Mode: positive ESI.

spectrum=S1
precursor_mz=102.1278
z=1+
mz 41.039 intensity 82 "C3H5+ loss of C3H11N";
mz 44.050 intensity 131 "C2H6N+ loss of C4H10";
mz 46.066 intensity 495 "C2H8N+ loss of C4H8";
mz 56.057 intensity 26;
mz 57.071 intensity 159 "C4H9+ loss of C2H7N";
mz 58.065 intensity 1000 "C3H8N+ loss of C3H8";
mz 72.081 intensity 104 "C4H10N+ loss of C2H6";
mz 73.937 intensity 32;
mz 74.096 intensity 625 "C4H12N+ loss of C2H4";
mz 87.013 intensity 34;
mz 102.127 intensity 667 "C6H16N+ precursor"
//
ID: [M+H]+ of C6H15N, probably Triethylamine, CCN(CC)CC. Class: Organonitrogen compounds.
Structure candidates for C6H15N [M+H]+, most likely first: Triethylamine, CCN(CC)CC 0.80; not listed 0.20

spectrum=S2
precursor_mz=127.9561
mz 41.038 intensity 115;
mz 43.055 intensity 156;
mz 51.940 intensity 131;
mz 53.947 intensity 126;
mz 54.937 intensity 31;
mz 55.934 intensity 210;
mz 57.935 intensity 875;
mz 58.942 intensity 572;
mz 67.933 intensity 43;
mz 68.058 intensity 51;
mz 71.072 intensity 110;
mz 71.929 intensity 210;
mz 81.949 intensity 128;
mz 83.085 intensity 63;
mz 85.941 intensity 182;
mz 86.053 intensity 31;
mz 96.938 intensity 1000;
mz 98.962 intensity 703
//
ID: Reads as inorganic or metal-containing ion.

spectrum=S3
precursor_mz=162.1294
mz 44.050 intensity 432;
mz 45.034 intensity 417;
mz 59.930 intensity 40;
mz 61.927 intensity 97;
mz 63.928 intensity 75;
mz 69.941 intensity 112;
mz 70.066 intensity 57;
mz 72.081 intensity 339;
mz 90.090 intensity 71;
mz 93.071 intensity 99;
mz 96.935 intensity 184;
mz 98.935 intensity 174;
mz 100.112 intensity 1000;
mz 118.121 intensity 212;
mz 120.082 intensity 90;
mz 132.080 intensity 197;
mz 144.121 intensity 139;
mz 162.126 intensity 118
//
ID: Low-mass fragments fit 100.112 C6H14N+, 44.050 C2H6N+.

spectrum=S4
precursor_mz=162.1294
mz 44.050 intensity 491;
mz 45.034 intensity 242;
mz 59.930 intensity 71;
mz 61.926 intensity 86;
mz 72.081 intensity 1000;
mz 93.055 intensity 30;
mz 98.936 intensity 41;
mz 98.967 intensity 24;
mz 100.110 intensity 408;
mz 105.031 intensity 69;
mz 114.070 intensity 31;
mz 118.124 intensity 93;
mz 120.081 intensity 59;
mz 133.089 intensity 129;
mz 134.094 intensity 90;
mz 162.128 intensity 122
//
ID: Low-mass fragments fit 72.081 C4H10N+, 44.050 C2H6N+.

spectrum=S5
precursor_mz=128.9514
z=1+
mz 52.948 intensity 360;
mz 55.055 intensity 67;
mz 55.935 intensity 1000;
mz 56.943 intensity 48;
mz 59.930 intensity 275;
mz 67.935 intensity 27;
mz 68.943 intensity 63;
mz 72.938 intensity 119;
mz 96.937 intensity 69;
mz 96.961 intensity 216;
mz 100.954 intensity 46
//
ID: Reads as inorganic or metal-containing ion.

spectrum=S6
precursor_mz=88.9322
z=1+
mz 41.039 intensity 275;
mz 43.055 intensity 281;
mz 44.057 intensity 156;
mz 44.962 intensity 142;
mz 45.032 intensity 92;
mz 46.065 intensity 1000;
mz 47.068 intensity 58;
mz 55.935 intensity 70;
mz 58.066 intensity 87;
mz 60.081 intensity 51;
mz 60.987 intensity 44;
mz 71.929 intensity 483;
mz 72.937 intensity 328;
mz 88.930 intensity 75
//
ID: Probably not a sample metabolite as such: iron adduct ion, FeHO2+.

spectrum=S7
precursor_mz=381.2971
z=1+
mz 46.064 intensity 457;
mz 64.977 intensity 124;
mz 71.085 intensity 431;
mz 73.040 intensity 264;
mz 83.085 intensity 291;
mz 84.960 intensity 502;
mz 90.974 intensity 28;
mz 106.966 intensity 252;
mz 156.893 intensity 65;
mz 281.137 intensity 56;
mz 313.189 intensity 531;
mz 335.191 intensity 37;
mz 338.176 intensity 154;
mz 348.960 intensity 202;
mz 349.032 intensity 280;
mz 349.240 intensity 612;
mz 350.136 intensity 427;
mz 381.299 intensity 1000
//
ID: Low-mass fragments fit 83.085 C6H11+, 71.085 C5H11+.

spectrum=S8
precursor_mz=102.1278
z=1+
mz 41.039 intensity 88 "C3H5+ loss of C3H11N";
mz 43.055 intensity 37;
mz 44.050 intensity 215 "C2H6N+ loss of C4H10";
mz 46.029 intensity 38;
mz 46.065 intensity 654 "C2H8N+ loss of C4H8";
mz 56.050 intensity 30;
mz 57.070 intensity 82 "C4H9+ loss of C2H7N";
mz 58.065 intensity 1000 "C3H8N+ loss of C3H8";
mz 72.081 intensity 152 "C4H10N+ loss of C2H6";
mz 73.938 intensity 138;
mz 74.060 intensity 42;
mz 74.097 intensity 544 "C4H12N+ loss of C2H4";
mz 102.128 intensity 529 "C6H16N+ precursor"
//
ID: [M+H]+ of C6H15N, probably Triethylamine, CCN(CC)CC. Class: Organonitrogen compounds.
Structure candidates for C6H15N [M+H]+, most likely first: Triethylamine, CCN(CC)CC 0.80; not listed 0.20

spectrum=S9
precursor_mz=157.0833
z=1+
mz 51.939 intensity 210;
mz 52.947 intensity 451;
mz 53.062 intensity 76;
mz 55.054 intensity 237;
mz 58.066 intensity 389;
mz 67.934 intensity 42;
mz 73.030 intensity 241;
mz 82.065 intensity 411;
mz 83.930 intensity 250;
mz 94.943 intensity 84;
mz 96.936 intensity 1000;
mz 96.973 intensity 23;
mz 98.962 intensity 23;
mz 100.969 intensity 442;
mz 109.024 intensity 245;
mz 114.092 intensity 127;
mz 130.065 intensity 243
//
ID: Low-mass fragments fit 82.065 C5H8N+.

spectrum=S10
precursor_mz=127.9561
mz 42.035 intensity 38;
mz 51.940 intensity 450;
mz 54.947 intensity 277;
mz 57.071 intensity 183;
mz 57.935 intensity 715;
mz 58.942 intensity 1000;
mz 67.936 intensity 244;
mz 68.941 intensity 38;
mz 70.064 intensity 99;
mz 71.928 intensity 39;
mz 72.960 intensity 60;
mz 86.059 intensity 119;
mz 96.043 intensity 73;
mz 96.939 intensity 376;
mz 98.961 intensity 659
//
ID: Reads as inorganic or metal-containing ion.

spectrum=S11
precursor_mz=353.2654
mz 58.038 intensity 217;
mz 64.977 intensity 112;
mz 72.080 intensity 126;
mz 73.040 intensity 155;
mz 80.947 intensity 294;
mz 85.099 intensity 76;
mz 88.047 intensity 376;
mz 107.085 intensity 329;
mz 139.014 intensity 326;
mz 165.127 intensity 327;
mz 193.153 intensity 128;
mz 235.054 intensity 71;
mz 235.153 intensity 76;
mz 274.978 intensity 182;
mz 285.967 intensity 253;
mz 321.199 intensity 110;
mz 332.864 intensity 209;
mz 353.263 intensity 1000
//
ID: Low-mass fragments fit 139.014 C5H3N2O3+, 107.085 C8H11+, 73.040 C2H5N2O+, 72.080 C4H10N+.

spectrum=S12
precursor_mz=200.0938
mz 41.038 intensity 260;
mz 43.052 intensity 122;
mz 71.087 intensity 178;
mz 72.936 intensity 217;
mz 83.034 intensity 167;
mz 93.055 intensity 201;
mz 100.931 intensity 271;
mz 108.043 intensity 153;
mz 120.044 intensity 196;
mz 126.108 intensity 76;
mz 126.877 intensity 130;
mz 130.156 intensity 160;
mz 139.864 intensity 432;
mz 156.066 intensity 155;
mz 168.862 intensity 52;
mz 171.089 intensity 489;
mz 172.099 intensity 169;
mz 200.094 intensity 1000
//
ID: Neutral losses: CO to 172.099. Low-mass fragments fit 93.055 C3H9O3+, 41.038 C3H5+.

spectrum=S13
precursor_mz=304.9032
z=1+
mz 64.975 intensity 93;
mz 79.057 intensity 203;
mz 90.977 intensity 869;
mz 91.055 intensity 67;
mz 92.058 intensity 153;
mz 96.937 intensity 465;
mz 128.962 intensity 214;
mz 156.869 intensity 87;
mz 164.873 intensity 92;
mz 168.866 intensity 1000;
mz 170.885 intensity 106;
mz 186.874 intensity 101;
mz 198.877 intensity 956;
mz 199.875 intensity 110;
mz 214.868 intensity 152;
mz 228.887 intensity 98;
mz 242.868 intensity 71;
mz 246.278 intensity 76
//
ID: Reads as inorganic or metal-containing ion.

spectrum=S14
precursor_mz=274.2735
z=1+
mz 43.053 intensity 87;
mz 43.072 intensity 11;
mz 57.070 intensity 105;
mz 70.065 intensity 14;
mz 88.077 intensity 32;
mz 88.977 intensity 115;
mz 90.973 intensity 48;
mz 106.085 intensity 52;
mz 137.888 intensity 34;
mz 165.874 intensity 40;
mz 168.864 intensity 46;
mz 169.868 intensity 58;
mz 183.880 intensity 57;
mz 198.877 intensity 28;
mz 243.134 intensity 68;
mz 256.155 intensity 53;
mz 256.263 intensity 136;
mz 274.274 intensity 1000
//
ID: Likely formula C16H35NO2 ([M+H]+, ion C16H36NO2+).

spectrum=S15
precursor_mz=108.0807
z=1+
mz 41.039 intensity 16 "C3H5+ loss of C4H5N";
mz 42.034 intensity 33 "C2H4N+ loss of C5H6";
mz 65.039 intensity 107 "C5H5+ loss of C2H5N";
mz 67.055 intensity 203 "C5H7+ loss of C2H3N";
mz 77.037 intensity 10;
mz 78.042 intensity 18;
mz 79.050 intensity 23;
mz 79.070 intensity 5;
mz 80.050 intensity 77;
mz 92.048 intensity 28;
mz 108.080 intensity 1000 "C7H10N+ precursor"
//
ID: Tentative composition C7H10N+. This spectrum alone may not be enough to confirm it.

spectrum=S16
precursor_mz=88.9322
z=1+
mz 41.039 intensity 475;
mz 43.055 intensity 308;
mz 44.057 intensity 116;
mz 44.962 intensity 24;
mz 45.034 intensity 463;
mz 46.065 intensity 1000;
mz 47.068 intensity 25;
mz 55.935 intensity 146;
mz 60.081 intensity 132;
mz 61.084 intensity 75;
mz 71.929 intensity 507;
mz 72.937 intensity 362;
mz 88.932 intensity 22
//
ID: Probably not a sample metabolite as such: iron adduct ion, FeHO2+.

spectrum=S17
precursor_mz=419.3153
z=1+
mz 43.054 intensity 70 "C3H7+";
mz 57.070 intensity 922 "C4H9+";
mz 62.983 intensity 47;
mz 71.085 intensity 854 "C5H11+";
mz 80.946 intensity 56;
mz 85.101 intensity 521 "C6H13+";
mz 87.059 intensity 38;
mz 149.022 intensity 1000 "C8H5O3+";
mz 150.022 intensity 29;
mz 201.108 intensity 44;
mz 204.954 intensity 84;
mz 238.072 intensity 38;
mz 239.097 intensity 31;
mz 280.822 intensity 68;
mz 387.872 intensity 38;
mz 393.284 intensity 24;
mz 402.921 intensity 22;
mz 419.311 intensity 44 "C26H43O4+ precursor"
//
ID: Tentative composition C26H43O4+. This spectrum alone may not be enough to confirm it.

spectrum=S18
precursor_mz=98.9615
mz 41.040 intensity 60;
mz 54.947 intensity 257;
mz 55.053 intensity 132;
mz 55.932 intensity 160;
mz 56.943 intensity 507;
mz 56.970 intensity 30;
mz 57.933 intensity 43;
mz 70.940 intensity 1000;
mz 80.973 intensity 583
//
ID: Reads as inorganic or metal-containing ion.

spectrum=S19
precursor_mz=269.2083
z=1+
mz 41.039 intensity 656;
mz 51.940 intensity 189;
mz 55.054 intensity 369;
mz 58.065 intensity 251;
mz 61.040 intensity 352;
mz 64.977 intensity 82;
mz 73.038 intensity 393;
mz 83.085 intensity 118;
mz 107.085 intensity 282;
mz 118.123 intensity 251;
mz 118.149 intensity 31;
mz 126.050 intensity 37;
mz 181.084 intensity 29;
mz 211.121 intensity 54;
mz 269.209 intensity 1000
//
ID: Low-mass fragments fit 118.123 C6H16NO+, 58.065 C3H8N+, 55.054 C4H7+, 41.039 C3H5+.

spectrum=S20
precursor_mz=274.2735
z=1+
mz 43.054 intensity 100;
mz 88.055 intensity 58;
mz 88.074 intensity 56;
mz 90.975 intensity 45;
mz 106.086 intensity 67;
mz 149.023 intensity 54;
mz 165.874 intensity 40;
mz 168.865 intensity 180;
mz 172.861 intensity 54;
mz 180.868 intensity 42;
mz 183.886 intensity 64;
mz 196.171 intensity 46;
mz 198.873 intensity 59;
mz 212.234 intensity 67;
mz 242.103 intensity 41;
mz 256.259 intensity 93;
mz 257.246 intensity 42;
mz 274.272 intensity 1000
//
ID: Neutral losses: NH3 to 257.246. Low-mass fragments fit 106.086 C4H12NO2+, 43.054 C3H7+.

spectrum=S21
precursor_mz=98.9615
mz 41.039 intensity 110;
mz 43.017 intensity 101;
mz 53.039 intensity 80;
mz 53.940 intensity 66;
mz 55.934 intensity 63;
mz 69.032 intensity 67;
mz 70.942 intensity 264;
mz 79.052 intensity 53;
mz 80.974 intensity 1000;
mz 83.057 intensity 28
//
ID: Reads as inorganic or metal-containing ion.

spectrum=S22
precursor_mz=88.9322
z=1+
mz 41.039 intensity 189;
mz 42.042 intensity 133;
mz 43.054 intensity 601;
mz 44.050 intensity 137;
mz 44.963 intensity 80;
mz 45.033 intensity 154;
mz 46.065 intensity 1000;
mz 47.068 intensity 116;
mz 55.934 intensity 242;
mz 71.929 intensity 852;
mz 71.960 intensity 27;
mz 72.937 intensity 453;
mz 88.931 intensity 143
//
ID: Probably not a sample metabolite as such: iron adduct ion, FeHO2+.

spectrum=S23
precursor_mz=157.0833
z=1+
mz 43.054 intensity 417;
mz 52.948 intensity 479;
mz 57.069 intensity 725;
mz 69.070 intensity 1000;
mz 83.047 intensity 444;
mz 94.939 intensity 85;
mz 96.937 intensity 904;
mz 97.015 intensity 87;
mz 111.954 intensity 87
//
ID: Low-mass fragments fit 57.069 C4H9+, 43.054 C3H7+.

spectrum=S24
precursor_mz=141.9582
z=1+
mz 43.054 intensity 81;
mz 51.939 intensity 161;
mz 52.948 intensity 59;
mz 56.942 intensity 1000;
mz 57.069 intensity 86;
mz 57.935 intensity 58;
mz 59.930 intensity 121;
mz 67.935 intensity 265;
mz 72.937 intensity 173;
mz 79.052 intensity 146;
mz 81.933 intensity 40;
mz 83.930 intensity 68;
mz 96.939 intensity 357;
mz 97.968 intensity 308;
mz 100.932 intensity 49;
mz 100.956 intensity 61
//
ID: Reads as inorganic or metal-containing ion.

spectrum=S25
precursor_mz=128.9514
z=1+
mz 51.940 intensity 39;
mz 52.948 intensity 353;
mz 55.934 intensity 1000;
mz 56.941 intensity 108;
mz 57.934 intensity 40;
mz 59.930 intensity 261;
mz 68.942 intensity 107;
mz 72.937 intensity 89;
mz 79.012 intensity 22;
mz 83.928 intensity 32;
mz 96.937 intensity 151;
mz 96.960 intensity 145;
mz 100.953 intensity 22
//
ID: Reads as inorganic or metal-containing ion.

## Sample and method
Organism or sample type: Homo sapiens
MS platform: 6545 Q-TOF LC/MS
Project: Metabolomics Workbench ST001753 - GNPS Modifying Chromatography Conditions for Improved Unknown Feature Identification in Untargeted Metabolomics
Tags: GNPS
Repository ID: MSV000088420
